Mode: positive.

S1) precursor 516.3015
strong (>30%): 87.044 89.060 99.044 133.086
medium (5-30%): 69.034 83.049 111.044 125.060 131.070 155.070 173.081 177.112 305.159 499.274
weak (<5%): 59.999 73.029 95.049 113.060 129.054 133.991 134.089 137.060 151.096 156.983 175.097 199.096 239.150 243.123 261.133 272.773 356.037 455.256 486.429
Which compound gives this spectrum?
Precursor loses NH3 to 499.274. Fragment formulas: 155.070 C8H11O3+, 133.086 C6H13O3+, 111.044 C6H7O2+, 99.044 C5H7O2+, 89.060 C4H9O2+, 87.044 C4H7O2+. Tentative composition C22H46NO12+. (p = 0.69). Retention 2.7 min.
Ranked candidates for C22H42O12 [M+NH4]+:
OCCOCCOCCOCCOC1COC2C(OCCOCCOCCOCCO)COC12 (28%)
O=C(CCCCC(=O)OCCOCCOCCOCCO)OCCOCCOCCOCCO (6%)
OCCOCCOCCOCCOCCOC1COC2C(OCCOCCOCCO)COC12 (in silico) (3%)
none of these (63%)

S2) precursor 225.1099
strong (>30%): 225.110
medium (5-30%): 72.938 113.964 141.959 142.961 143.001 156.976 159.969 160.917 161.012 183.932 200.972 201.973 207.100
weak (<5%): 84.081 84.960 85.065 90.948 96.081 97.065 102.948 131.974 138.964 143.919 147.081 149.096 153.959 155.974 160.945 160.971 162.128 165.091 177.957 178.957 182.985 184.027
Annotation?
Precursor loses H2O to 207.100. Small ions: 97.065 C6H9O+, 96.081 C6H10N+, 85.065 C5H9O+, 84.081 C5H10N+. Commonly read as 84.081 (lysine or pipecolate immonium), though other structures fit. No confident formula. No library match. Retention 2.7 min.

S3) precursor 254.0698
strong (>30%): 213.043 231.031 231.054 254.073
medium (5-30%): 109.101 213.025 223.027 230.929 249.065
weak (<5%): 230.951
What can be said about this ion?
Likely metal adduct ion. (p = 0.73). Retention 2.7 min.

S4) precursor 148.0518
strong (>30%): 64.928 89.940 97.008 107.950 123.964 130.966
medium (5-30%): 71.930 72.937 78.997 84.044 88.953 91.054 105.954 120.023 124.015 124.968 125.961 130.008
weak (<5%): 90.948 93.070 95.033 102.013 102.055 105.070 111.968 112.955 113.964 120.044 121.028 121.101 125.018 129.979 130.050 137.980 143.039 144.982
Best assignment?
Small ions: 91.054 C7H7+, 84.044 C4H6NO+. No confident formula. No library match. Retention 2.7 min.

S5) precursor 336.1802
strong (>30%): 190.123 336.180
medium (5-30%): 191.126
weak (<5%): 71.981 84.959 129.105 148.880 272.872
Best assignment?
Precursor loses C6H10O4 to 190.123. Tentative composition C18H26NO5+. A better scan would help confirm this. (p = 0.88). Retention 2.7 min.
Ranked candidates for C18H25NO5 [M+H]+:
CC(C)(C)OC(=O)Nc1ccc(O)cc1C1(C(=O)O)CCCCC1 (5%)
COc1ccc(C2(C(=O)O)CCCC2)c(NC(=O)OC(C)(C)C)c1 (4%)
COc1ccc(NC(=O)OC(C)(C)C)c(C2(C(=O)O)CCCC2)c1 (3%)
CC(C)(C)OC(=O)Nc1c(O)cccc1C1(C(=O)O)CCCCC1 (3%)
none of these (85%)

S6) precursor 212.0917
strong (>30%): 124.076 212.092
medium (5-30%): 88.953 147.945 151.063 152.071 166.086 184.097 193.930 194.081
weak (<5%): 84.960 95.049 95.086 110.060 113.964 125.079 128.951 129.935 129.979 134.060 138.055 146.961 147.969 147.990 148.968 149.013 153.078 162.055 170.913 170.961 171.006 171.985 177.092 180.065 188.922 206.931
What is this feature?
Precursor loses H2O to 194.081, CO to 184.097, CH2O2 to 166.086, C2H4O2 to 152.071. C10H14NO4+; most likely C10H13NO4 as [M+H]+. No structure assigned. (p = 0.90). Retention 2.8 min.

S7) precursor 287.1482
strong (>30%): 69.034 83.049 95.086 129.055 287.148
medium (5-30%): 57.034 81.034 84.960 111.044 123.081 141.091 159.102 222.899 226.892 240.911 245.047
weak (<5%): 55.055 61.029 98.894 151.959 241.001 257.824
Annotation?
Precursor loses C6H10O4 to 141.091. Small ions: 159.102 C8H15O3+, 129.055 C6H9O3+, 95.086 C7H11+, 83.049 C5H7O+, 69.034 C4H5O+. Candidate ion formulas, none certain: C14H23O6+, score 0.51. Top candidate: [M+H]+ of C14H22O6. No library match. Retention 2.8 min.

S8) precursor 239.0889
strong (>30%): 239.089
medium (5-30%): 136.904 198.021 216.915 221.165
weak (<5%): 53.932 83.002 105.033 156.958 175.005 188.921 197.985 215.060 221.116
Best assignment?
Composition C10H16NaO5+; not identified further. This ion alone may not settle the call. Retention 2.8 min.

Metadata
Species: Mus musculus
Mass spectrometer: Q Exactive
Preparation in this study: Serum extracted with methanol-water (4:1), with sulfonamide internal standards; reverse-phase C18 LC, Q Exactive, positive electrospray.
Sample metadata: material: serum; method: C18 reverse phase, positive mode, Q Exactive; health: healthy; extract: methanol-water (4:1); treatment: control (no sleep deprivation); strain: C57BL/6N
Dataset: ONR Primary - plasma
